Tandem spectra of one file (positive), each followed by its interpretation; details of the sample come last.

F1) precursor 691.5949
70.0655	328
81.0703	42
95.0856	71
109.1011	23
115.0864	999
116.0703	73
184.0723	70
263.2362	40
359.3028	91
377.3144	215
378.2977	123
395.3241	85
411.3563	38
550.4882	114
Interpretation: [M+H]+ of C42H78N2O5; a weak lead is CCCCCC=CCC=CCCCCCCCCCC(=O)OC(CCCCCCCC)CCCCCCCC(=O)NC(CCCN)C(=O)O or something close to it. It comes off at 1266 s.
Fragment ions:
- 395.3241 C23H43N2O3+
- 378.2977 C23H40NO3+
- 377.3144 C23H41N2O2+
- 263.2362 C18H31O+
- 116.0703 C5H10NO2+
- 115.0864 C5H11N2O+
- 95.0856 C7H11+
- 81.0703 C6H9+
- 70.0655 C4H8N+

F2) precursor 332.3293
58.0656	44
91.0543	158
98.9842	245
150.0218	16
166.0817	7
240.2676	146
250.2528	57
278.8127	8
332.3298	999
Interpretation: [M]+ of C23H42N: Benzyl-dimethyl-tetradecylammonium, CCCCCCCCCCCCCC[N+](C)(C)Cc1ccccc1, or an isomer much like it. It comes off at 1261 s.
Fragment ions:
- 332.3298 C23H42N+ precursor
- 250.2528 C17H32N+ loss of C6H10
- 240.2676 C16H34N+ loss of C7H8
- 91.0543 C7H7+
- 58.0656 C3H8N+
Ranked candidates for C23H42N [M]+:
- Benzyl-dimethyl-tetradecylammonium, CCCCCCCCCCCCCC[N+](C)(C)Cc1ccccc1, p=0.95
- other, p=0.05

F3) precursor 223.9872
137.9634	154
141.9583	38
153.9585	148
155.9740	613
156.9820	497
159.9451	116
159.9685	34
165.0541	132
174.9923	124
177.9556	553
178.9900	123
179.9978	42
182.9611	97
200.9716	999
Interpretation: Likely inorganic or metal-containing ion. It comes off at 1247 s.

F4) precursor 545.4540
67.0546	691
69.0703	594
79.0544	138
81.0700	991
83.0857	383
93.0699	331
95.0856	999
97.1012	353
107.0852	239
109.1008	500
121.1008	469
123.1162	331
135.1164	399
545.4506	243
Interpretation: Tentative composition C35H61O4+. It comes off at 1246 s.
Fragment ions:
- 545.4506 C35H61O4+ precursor
- 135.1164 C10H15+
- 123.1162 C9H15+
- 121.1008 C9H13+
- 109.1008 C8H13+
- 107.0852 C8H11+
- 97.1012 C7H13+
- 95.0856 C7H11+
- 93.0699 C7H9+
- 83.0857 C6H11+
- 81.0700 C6H9+
- 79.0544 C6H7+
- 69.0703 C5H9+
- 67.0546 C5H7+

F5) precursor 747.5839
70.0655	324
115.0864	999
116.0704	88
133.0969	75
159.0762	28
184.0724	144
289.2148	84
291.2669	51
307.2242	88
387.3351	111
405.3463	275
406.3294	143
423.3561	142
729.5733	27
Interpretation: Tentative composition C44H79N2O7+. It comes off at 1248 s.
Fragment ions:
- 423.3561 C25H47N2O3+
- 406.3294 C25H44NO3+
- 405.3463 C25H45N2O2+
- 387.3351 C25H43N2O+
- 291.2669 C20H35O+
- 289.2148 C19H29O2+
- 184.0724 C9H12O4+•
- 133.0969 C5H13N2O2+
- 116.0704 C5H10NO2+
- 115.0864 C5H11N2O+
- 70.0655 C4H8N+

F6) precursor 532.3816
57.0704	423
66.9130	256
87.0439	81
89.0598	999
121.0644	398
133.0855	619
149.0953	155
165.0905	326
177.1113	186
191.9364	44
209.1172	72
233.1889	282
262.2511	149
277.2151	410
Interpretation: [M+NH4]+ of C28H50O8, probably CC(C)(C)CC(C)(C)c1ccc(OCCOCCOCCOCCOCCOCCOCCO)cc1. It comes off at 1240 s.
Fragment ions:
- 277.2151 C18H29O2+ (piece *CCOCCOc1ccc(C(C)(C)CC(C)(C)C)cc1)
- 262.2511 C18H32N+
- 233.1889 C16H25O+ (piece *CCOc1ccc(C(C)(C)CC(C)(C)C)cc1)
- 209.1172 C12H17O3+
- 165.0905 C10H13O2+
- 149.0953 C10H13O+
- 121.0644 C8H9O+
- 87.0439 C4H7O2+
- 57.0704 C4H9+ (piece *C(C)(C)C)
Ranked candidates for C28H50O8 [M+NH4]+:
- CC(C)(C)CC(C)(C)c1ccc(OCCOCCOCCOCCOCCOCCOCCO)cc1, p=0.78
- other, p=0.22

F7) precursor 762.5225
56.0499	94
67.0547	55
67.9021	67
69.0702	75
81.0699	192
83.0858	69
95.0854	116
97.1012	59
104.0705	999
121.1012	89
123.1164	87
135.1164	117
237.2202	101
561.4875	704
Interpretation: Low-mass fragments fit 135.1164 C10H15+, 123.1164 C9H15+, 121.1012 C9H13+, 104.0705 C4H10NO2+, 97.1012 C7H13+, 95.0854 C7H11+, 83.0858 C6H11+, 81.0699 C6H9+, 69.0702 C5H9+, 67.0547 C5H7+, 56.0499 C3H6N+. No formula scored well. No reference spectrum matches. It comes off at 1229 s.

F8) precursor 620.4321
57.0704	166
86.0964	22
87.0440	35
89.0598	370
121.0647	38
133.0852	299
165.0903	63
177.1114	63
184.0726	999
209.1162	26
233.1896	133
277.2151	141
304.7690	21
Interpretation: Low-mass fragments fit 89.0598 C4H9O2+, 57.0704 C4H9+. No formula scored well. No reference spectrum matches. It comes off at 1233 s.

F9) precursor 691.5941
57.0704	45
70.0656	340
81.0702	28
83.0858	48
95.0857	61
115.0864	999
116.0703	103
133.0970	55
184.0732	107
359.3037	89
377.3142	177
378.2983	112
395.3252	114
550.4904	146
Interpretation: [M+H]+ of C42H78N2O5; a weak lead is CCCCCC=CCC=CCCCCCCCCCC(=O)OC(CCCCCCCC)CCCCCCCC(=O)NC(CCCN)C(=O)O or something close to it. It comes off at 1256 s.
Fragment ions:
- 395.3252 C23H43N2O3+
- 378.2983 C23H40NO3+
- 377.3142 C23H41N2O2+
- 359.3037 C23H39N2O+
- 184.0732 C9H12O4+•
- 133.0970 C5H13N2O2+
- 116.0703 C5H10NO2+
- 115.0864 C5H11N2O+
- 95.0857 C7H11+
- 83.0858 C6H11+
- 70.0656 C4H8N+
- 57.0704 C4H9+

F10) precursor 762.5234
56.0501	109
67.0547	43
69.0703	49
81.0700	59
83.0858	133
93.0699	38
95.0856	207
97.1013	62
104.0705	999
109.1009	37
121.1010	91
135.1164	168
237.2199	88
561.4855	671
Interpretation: Low-mass fragments fit 135.1164 C10H15+, 121.1010 C9H13+, 104.0705 C4H10NO2+, 97.1013 C7H13+, 95.0856 C7H11+, 83.0858 C6H11+, 81.0700 C6H9+, 56.0501 C3H6N+. No formula scored well. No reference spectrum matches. It comes off at 1262 s.

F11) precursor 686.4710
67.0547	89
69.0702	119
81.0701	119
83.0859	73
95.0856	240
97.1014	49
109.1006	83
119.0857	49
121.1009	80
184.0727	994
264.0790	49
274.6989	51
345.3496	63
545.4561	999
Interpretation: Tentative composition C35H70NNaO8P+. Another ion of the same compound would help confirm this. It comes off at 1247 s.
Fragment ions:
- 121.1009 C9H13+
- 119.0857 C9H11+
- 109.1006 C8H13+
- 97.1014 C7H13+
- 95.0856 C7H11+
- 83.0859 C6H11+
- 81.0701 C6H9+
- 69.0702 C5H9+
- 67.0547 C5H7+

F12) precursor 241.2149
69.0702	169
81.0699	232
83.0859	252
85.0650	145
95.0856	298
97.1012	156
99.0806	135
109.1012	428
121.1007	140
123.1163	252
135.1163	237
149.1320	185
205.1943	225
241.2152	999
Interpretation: C15H29O2+; most likely C15H28O2 as [M+H]+. No structure assigned. It comes off at 1235 s.
Fragment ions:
- 241.2152 C15H29O2+ precursor
- 205.1943 C15H25+ loss of 2 H2O
- 123.1163 C9H15+
- 121.1007 C9H13+
- 109.1012 C8H13+
- 99.0806 C6H11O+
- 97.1012 C7H13+
- 95.0856 C7H11+
- 85.0650 C5H9O+
- 83.0859 C6H11+
- 81.0699 C6H9+
- 69.0702 C5H9+

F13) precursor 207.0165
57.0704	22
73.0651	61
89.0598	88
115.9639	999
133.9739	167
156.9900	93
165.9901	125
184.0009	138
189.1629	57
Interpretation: Likely inorganic or metal-containing ion. It comes off at 1242 s.

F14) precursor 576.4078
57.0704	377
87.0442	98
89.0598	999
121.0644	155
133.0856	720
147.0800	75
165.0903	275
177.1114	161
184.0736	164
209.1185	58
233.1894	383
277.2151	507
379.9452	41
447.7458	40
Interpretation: [M+NH4]+ of C30H54O9; best candidate, uncertain: Anapoe-X-114, CC(C)(C)CC(C)(C)c1ccc(OCCOCCOCCOCCOCCOCCOCCOCCO)cc1. It comes off at 1236 s.
Fragment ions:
- 277.2151 C18H29O2+
- 233.1894 C16H25O+
- 177.1114 C8H17O4+
- 165.0903 C10H13O2+
- 147.0800 C10H11O+
- 133.0856 C6H13O3+
- 121.0644 C8H9O+
- 89.0598 C4H9O2+
- 87.0442 C4H7O2+
- 57.0704 C4H9+
Ranked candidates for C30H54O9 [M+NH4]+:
- Anapoe-X-114, CC(C)(C)CC(C)(C)c1ccc(OCCOCCOCCOCCOCCOCCOCCOCCO)cc1, p=0.52
- CCCCCCCCc1ccc(OCCOCCOCCOCCOCCOCCOCCOCCO)cc1, p=0.11
- other, p=0.37

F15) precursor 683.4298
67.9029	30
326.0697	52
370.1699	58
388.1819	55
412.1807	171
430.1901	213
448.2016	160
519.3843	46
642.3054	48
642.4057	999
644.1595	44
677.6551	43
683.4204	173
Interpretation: Ranked ion formulas (unconfirmed): C32H63N2O13+ 0.08. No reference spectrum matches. It comes off at 1260 s.

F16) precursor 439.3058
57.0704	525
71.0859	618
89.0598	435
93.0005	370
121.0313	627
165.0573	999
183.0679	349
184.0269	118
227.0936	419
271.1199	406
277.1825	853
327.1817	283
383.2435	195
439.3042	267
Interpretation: Mass differences fit C4H8 to 383.2435. Low-mass fragments fit 89.0598 C4H9O2+, 71.0859 C5H11+, 57.0704 C4H9+. Ranked ion formulas (unconfirmed): C22H47O6S+ 0.09. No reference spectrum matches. It comes off at 1238 s.

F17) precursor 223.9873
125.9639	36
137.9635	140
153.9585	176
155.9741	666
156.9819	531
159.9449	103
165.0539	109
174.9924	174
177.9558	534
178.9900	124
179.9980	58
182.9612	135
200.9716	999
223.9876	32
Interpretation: Likely inorganic or metal-containing ion. It comes off at 1267 s.

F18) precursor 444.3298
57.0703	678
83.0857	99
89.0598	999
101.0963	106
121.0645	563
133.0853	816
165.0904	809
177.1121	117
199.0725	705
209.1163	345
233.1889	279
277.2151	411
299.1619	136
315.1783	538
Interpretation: [M+NH4]+ of C24H42O6; a weak lead is CC(C)(C)CC(C)(C)c1ccc(OCCOCCOCCOCCOCCO)cc1 or something close to it. It comes off at 1236 s.
Fragment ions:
- 315.1783 C16H27O6+
- 233.1889 C16H25O+
- 209.1163 C12H17O3+
- 165.0904 C10H13O2+
- 121.0645 C8H9O+
- 101.0963 C6H13O+
- 83.0857 C6H11+
- 57.0703 C4H9+
Ranked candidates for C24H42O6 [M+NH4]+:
- CC(C)(C)CC(C)(C)c1ccc(OCCOCCOCCOCCOCCO)cc1, p=0.35
- other, p=0.65

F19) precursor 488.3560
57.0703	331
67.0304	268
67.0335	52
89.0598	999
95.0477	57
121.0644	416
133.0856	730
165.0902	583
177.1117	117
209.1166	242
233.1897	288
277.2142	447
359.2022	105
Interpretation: [M+NH4]+ of C26H46O7, probably CC(C)(C)CC(C)(C)c1ccc(OCCOCCOCCOCCOCCOCCO)cc1. It comes off at 1244 s.
Fragment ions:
- 233.1897 C16H25O+ (piece *CCOc1ccc(C(C)(C)CC(C)(C)C)cc1)
- 209.1166 C12H17O3+
- 165.0902 C10H13O2+
- 121.0644 C8H9O+
- 57.0703 C4H9+ (piece *C(C)(C)C)
Ranked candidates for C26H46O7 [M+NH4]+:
- CC(C)(C)CC(C)(C)c1ccc(OCCOCCOCCOCCOCCOCCO)cc1, p=0.76
- other, p=0.24

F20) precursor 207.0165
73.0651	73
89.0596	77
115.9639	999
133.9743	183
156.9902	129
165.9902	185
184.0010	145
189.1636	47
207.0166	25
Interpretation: Likely inorganic or metal-containing ion. It comes off at 1252 s.

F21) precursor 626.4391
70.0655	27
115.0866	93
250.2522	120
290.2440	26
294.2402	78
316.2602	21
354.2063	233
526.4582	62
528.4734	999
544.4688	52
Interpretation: C33H65NNaO6S+; most likely C33H65NO6S as [M+Na]+. No structure assigned. Likely class: Fatty Acyls. It comes off at 1235 s.
Fragment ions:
- 544.4688 C33H63NNaO3+ loss of H2O3S
- 528.4734 C33H63NNaO2+ loss of H2O4S
- 354.2063 C17H33NNaO3S+
- 294.2402 C16H33NNaO2+
- 250.2522 C17H32N+
Ranked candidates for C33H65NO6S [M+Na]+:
- CC(C)CCCCCCCCCC=CC(O)C(CS(=O)(=O)O)NC(=O)C(O)CCCCCCCCCCCC(C)C (in silico), p=0.18
- CCCCCCCCCCCCC=CC(O)C(CS(=O)(=O)O)NC(=O)C(O)CCCCCCCCCCCCCC, p=0.04
- other, p=0.78

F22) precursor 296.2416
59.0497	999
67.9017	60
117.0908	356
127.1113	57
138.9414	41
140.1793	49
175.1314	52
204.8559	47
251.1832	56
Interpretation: Tentative composition C14H34NO5+. It comes off at 1235 s.
Fragment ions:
- 127.1113 C8H15O+
- 117.0908 C6H13O2+
- 59.0497 C3H7O+
Ranked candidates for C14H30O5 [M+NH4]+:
- CCOCC(C)OCC(C)OCC(C)OCC(C)O, p=0.27
- 2-[2-[2-(2-ethoxypropoxy)propoxy]propoxy]propan-1-ol, CCOC(C)COC(C)COC(C)COC(C)CO, p=0.08
- CCOCCCOCCCOCCCOCCCO (in silico), p=0.03
- other, p=0.62

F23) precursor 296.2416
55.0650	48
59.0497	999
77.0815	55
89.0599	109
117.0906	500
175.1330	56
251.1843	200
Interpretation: C14H34NO5+; most likely C14H30O5 as [M+NH4]+. No structure assigned. It comes off at 1256 s.
Fragment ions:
- 251.1843 C12H27O5+ loss of C2H7N
- 117.0906 C6H13O2+
- 89.0599 C4H9O2+
- 59.0497 C3H7O+
Ranked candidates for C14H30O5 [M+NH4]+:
- CCOCC(C)OCC(C)OCC(C)OCC(C)O, p=0.27
- 2-[2-[2-(2-ethoxypropoxy)propoxy]propoxy]propan-1-ol, CCOC(C)COC(C)COC(C)COC(C)CO, p=0.08
- CCOCCCOCCCOCCCOCCCO (in silico), p=0.03
- other, p=0.62

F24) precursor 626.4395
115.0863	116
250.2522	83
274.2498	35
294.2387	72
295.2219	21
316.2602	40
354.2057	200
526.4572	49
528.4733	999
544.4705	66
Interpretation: C33H65NNaO6S+; most likely C33H65NO6S as [M+Na]+. No structure assigned. It comes off at 1266 s.
Fragment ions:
- 544.4705 C33H63NNaO3+ loss of H2O3S
- 528.4733 C33H63NNaO2+ loss of H2O4S
- 354.2057 C17H33NNaO3S+
- 294.2387 C16H33NNaO2+
- 250.2522 C17H32N+
Ranked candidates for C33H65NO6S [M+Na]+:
- CC(C)CCCCCCCCCC=CC(O)C(CS(=O)(=O)O)NC(=O)C(O)CCCCCCCCCCCC(C)C (in silico), p=0.18
- CCCCCCCCCCCCC=CC(O)C(CS(=O)(=O)O)NC(=O)C(O)CCCCCCCCCCCCCC, p=0.04
- other, p=0.78

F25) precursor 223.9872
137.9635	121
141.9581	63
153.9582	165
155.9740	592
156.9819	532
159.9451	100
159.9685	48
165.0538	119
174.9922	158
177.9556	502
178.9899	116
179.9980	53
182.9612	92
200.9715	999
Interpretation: Likely inorganic or metal-containing ion. It comes off at 1237 s.

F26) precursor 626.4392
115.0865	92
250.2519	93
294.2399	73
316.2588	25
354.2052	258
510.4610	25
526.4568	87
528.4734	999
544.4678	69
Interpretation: C33H65NNaO6S+; most likely C33H65NO6S as [M+Na]+. No structure assigned. It comes off at 1246 s.
Fragment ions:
- 544.4678 C33H63NNaO3+ loss of H2O3S
- 528.4734 C33H63NNaO2+ loss of H2O4S
- 354.2052 C17H33NNaO3S+
- 294.2399 C16H33NNaO2+
- 250.2519 C17H32N+
Ranked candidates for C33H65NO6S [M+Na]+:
- CC(C)CCCCCCCCCC=CC(O)C(CS(=O)(=O)O)NC(=O)C(O)CCCCCCCCCCCC(C)C (in silico), p=0.18
- CCCCCCCCCCCCC=CC(O)C(CS(=O)(=O)O)NC(=O)C(O)CCCCCCCCCCCCCC, p=0.04
- other, p=0.78

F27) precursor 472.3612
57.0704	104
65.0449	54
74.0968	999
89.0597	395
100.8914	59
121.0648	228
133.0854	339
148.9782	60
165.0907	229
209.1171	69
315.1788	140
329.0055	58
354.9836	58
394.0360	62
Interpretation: Tentative composition C26H50NO6+. It comes off at 1238 s.
Fragment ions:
- 315.1788 C16H27O6+
- 209.1171 C12H17O3+
- 165.0907 C10H13O2+
- 121.0648 C8H9O+
- 57.0704 C4H9+

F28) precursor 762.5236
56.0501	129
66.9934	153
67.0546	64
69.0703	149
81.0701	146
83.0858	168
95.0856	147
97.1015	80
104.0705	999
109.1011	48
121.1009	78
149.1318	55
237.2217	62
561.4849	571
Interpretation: Tentative composition C40H77NO10P+. Another ion of the same compound would help confirm this. It comes off at 1241 s.
Fragment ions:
- 561.4849 C36H65O4+
- 237.2217 C16H29O+
- 149.1318 C11H17+
- 121.1009 C9H13+
- 109.1011 C8H13+
- 104.0705 C4H10NO2+
- 97.1015 C7H13+
- 95.0856 C7H11+
- 83.0858 C6H11+
- 81.0701 C6H9+
- 69.0703 C5H9+
- 67.0546 C5H7+
- 56.0501 C3H6N+

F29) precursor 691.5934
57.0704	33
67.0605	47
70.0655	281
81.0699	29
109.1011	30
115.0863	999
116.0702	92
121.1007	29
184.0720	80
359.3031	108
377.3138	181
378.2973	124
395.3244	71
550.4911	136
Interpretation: [M+H]+ of C42H78N2O5; a weak lead is CCCCCC=CCC=CCCCCCCCCCC(=O)OC(CCCCCCCC)CCCCCCCC(=O)NC(CCCN)C(=O)O or something close to it. It comes off at 1234 s.
Fragment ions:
- 395.3244 C23H43N2O3+
- 378.2973 C23H40NO3+
- 377.3138 C23H41N2O2+
- 359.3031 C23H39N2O+
- 116.0702 C5H10NO2+
- 115.0863 C5H11N2O+
- 70.0655 C4H8N+

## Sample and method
Organism: Olleya marilimosa
MS platform: Q Exactive Plus
Preparation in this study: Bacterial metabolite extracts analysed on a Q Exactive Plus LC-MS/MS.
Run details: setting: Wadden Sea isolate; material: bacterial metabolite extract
Dataset: microbeMASST submission MPI Bremen
